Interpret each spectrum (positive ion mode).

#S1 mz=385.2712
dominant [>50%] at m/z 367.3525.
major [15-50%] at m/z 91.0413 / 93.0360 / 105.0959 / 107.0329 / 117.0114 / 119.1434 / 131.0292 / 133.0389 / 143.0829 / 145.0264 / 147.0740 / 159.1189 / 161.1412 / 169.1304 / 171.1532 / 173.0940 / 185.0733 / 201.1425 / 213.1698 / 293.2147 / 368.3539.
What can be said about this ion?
Ion formula C25H37O3+; adduct and structure open. This scan alone may not settle the call. Some main peaks are unassigned, so the spectrum may be mixed. Elutes at 1923 s.

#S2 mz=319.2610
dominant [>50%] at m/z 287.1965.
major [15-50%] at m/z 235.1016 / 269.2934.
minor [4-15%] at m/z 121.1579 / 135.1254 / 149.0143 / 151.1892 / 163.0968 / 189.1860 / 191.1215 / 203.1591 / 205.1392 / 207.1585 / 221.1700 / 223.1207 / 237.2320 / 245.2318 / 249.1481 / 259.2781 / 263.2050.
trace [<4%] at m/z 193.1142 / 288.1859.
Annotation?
Ion formula C21H35O2+; adduct and structure open. This scan alone may not settle the call. Some main peaks are unassigned, so the spectrum may be mixed. Elutes at 1885 s.

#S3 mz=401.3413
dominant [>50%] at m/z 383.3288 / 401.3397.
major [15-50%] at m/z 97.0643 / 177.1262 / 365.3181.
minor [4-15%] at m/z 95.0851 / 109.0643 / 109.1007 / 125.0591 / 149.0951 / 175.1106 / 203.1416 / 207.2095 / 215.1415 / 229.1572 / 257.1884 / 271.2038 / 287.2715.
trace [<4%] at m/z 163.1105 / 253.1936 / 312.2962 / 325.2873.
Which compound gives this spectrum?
Fragments with one fitting formula: 149.0951 C10H13O+, 109.1007 C8H13+, 97.0643 C6H9O+, 95.0851 C7H11+. Elutes at 1798 s.

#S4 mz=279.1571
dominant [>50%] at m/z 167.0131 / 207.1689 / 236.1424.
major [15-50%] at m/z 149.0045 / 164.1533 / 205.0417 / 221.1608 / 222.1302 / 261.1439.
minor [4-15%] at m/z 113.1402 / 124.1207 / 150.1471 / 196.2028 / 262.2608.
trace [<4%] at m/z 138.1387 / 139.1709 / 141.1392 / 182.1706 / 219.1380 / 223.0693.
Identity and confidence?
Ion formula probably C16H23O4+. This scan alone may not settle the call. Some main peaks are unassigned, so the spectrum may be mixed. Elutes at 1886 s.

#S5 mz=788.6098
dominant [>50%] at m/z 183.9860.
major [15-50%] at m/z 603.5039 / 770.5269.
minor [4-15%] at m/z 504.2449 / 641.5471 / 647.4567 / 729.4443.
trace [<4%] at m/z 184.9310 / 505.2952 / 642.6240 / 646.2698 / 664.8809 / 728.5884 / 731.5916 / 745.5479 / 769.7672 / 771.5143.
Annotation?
Ion formula probably C44H87NO8P+. Elutes at 1826 s.

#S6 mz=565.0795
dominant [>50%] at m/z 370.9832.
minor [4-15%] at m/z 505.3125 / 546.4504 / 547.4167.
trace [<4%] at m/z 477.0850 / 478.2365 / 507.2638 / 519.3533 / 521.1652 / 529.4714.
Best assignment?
Ion formula probably C16H27N2O16P2+. Elutes at 1840 s.

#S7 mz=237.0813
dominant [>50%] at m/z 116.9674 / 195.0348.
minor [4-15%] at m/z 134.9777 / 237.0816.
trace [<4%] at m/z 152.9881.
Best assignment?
Likely calcium adduct ion: CaC8H21O3S+. Estimated probability 0.93. Elutes at 1908 s.

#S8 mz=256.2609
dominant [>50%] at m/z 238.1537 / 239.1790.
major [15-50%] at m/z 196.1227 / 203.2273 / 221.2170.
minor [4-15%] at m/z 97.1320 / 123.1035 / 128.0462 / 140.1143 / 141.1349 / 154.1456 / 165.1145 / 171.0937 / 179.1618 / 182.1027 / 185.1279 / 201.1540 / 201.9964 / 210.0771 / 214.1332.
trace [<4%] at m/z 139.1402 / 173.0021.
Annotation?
Ion formula probably C16H34NO+. This scan alone may not settle the call. Some main peaks are unassigned, so the spectrum may be mixed. Elutes at 1872 s.

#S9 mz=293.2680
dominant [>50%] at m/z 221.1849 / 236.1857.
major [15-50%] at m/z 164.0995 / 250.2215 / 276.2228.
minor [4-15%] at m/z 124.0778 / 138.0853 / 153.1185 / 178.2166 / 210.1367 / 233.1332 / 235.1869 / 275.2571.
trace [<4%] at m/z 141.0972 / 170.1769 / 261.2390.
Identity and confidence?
Ion formula C17H33N4+; adduct and structure open. This scan alone may not settle the call. Some main peaks are unassigned, so the spectrum may be mixed. Elutes at 1932 s.

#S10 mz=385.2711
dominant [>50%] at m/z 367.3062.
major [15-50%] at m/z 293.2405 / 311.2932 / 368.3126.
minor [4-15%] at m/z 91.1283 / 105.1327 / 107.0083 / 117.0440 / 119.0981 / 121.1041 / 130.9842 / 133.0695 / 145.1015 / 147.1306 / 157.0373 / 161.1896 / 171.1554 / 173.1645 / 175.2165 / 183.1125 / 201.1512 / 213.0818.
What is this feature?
Ion formula C25H37O3+; adduct and structure open. This scan alone may not settle the call. Some main peaks are unassigned, so the spectrum may be mixed. Elutes at 1863 s.

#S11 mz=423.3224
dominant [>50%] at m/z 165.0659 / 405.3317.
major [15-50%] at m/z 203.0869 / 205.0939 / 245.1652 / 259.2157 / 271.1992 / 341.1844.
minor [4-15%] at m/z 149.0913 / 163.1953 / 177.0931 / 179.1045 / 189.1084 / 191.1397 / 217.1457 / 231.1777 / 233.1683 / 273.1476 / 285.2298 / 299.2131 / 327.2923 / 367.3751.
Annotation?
Ion formula C29H43O2+; adduct and structure open. This scan alone may not settle the call. Some main peaks are unassigned, so the spectrum may be mixed. Elutes at 1876 s.

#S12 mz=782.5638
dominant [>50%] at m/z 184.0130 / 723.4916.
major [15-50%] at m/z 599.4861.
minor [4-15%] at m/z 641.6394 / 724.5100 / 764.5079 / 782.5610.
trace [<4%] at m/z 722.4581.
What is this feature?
Ion formula probably C44H81NO8P+. This scan alone may not settle the call. Estimated probability 0.70. Elutes at 1814 s.
Peak formulas, by exact mass: m/z 782.5610 C44H81NO8P+ precursor; m/z 723.4916 C41H72O8P+ (C3H9N lost)

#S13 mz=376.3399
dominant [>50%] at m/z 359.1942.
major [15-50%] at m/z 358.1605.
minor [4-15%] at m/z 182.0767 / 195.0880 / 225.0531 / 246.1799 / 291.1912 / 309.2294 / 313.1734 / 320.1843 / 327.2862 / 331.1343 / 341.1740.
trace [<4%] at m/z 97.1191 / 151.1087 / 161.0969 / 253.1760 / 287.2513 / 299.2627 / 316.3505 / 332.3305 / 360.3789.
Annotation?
Ion formula probably C21H46NO4+. This scan alone may not settle the call. Some main peaks are unassigned, so the spectrum may be mixed. Elutes at 1790 s.

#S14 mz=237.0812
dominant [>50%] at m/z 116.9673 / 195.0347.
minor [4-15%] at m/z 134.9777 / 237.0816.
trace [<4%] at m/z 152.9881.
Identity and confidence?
Likely calcium adduct ion: CaC8H21O3S+. Estimated probability 0.93. Elutes at 1847 s.

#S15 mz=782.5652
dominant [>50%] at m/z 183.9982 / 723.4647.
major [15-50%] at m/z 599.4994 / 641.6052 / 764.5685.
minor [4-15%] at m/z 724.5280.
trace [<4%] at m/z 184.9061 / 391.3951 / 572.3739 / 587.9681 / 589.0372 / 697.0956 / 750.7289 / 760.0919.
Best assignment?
Ion formula probably C44H81NO8P+. This scan alone may not settle the call. Some main peaks are unassigned, so the spectrum may be mixed. Elutes at 1892 s.

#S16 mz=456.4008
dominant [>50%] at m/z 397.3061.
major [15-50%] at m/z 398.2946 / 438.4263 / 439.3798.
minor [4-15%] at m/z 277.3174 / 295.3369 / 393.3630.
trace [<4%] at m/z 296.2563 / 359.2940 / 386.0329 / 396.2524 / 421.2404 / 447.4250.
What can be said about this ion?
Ion formula probably C27H54NO4+. Some main peaks are unassigned, so the spectrum may be mixed. Elutes at 1835 s.

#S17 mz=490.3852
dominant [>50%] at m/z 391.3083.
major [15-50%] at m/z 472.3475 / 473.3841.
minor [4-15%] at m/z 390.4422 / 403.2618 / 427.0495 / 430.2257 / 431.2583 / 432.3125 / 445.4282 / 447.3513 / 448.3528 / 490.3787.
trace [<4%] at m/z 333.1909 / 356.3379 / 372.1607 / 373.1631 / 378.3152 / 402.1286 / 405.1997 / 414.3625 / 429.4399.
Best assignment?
Ion formula probably C30H52NO4+. This scan alone may not settle the call. Elutes at 1881 s.

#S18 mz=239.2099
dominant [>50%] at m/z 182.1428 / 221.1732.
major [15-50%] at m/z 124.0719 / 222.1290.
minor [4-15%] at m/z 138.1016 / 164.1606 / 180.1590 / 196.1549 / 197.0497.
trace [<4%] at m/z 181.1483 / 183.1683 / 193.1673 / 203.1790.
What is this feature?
Ion formula C14H27N2O+; adduct and structure open. This scan alone may not settle the call. Some main peaks are unassigned, so the spectrum may be mixed. Elutes at 1913 s.

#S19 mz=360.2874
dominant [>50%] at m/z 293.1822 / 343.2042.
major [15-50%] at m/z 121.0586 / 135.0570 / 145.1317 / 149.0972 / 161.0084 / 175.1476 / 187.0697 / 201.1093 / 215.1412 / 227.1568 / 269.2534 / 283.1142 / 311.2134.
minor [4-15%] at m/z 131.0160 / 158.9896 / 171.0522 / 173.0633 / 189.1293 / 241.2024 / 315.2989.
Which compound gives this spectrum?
Ion formula C23H38NO2+; adduct and structure open. This scan alone may not settle the call. Some main peaks are unassigned, so the spectrum may be mixed. Elutes at 1858 s.

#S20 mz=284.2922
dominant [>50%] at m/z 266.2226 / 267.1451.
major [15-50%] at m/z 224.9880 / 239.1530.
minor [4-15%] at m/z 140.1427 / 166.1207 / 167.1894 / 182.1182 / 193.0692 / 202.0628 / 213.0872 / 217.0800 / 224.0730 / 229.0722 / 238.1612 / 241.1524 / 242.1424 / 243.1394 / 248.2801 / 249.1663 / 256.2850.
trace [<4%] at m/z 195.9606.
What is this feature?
Ion formula probably C18H38NO+. Some main peaks are unassigned, so the spectrum may be mixed. Elutes at 1870 s.

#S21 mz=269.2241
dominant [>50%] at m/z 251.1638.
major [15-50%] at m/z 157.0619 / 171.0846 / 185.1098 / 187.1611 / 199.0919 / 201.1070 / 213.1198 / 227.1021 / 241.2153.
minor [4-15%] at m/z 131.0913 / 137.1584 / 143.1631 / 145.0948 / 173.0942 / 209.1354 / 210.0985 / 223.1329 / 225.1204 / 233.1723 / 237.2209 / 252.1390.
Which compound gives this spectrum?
Ion formula probably C20H29+. Another ion of the same compound would help confirm this. Some main peaks are unassigned, so the spectrum may be mixed. Elutes at 1877 s.

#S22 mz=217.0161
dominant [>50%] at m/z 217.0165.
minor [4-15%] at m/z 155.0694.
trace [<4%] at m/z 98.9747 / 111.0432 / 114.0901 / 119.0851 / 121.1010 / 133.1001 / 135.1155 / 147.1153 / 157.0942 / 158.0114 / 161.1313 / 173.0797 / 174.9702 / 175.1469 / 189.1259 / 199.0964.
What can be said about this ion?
Losses from the precursor: C3H6 to 174.9702. Elutes at 1826 s.

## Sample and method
Sample origin: Mus musculus
Preparation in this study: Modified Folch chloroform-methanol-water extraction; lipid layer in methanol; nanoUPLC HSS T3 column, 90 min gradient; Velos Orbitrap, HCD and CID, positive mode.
Material: lung
Method: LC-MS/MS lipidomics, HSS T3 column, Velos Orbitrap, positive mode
Strain: C57BL/6J
Title: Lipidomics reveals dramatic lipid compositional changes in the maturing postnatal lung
